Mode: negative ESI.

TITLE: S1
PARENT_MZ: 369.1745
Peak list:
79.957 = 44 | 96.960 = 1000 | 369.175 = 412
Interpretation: Ion C19H29O5S-, likely [M-H]- of C19H30O5S; structure open. Likely class: Steroids and steroid derivatives.
Structure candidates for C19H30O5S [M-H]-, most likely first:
epiandrosterone sulfate, CC12CCC3C(CCC4CC(OS(=O)(=O)O)CCC43C)C1CCC2=O: 30%
4-androsten-3beta,17beta-diol 17-sulfate, CC12CCC(O)C=C1CCC1C2CCC2(C)C(OS(=O)(=O)O)CCC12: 16%
CC12CCCC1C1CC=C3CC(OS(=O)(=O)O)CC(O)C3(C)C1CC2: 4%
CC12CCCC1C1CC=C3CCCC(O)(OS(=O)(=O)O)C3(C)C1CC2: 3%
not listed: 47%
Fragment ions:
96.960 HO4S-
369.175 C19H29O5S- precursor

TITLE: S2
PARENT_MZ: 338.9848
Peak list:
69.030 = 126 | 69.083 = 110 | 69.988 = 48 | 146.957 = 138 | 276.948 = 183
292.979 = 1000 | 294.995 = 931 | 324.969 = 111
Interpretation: Neutral losses: CO2 to 294.995, CH2O2 to 292.979. Ranked ion formulas (unconfirmed): C13H8ClN2O5S-, score 0.71; C10H11O9S2-, score 0.17. If C13H8ClN2O5S-: fragment formulas: 324.969 C12H6ClN2O5S-, 294.995 C12H8ClN2O3S-, 292.979 C12H6ClN2O3S-. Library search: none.

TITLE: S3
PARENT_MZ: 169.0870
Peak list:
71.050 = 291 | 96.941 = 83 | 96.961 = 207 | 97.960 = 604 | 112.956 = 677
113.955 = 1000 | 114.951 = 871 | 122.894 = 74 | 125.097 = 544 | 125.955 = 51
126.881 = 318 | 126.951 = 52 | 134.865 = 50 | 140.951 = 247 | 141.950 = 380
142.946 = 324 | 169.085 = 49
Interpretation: Ion C9H13O3-, likely [M-H]- of C9H14O3; structure open. Much of the strong signal is not assigned to this ion.
